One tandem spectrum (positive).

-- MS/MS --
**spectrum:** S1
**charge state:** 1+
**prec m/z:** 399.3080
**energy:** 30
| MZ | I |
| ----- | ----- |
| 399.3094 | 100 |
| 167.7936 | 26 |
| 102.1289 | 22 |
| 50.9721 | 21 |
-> Composition C21H44NaO5+; not identified further. This ion alone may not settle the call. tR 25.5 min.

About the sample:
Sample origin: Caenorhabditis elegans
MS platform: Thermo Orbitrap ID-X Tribrid
Study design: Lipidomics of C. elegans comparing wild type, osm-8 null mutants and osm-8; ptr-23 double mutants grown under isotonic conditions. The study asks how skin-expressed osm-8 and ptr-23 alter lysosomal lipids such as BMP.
Time: day 1 adult
Medium: NGM plates with OP50, 51 mM NaCl
Material: whole worms (day 1 adults)
Genotype: wild type
Method: positive mode lipidomics, C18
Dataset: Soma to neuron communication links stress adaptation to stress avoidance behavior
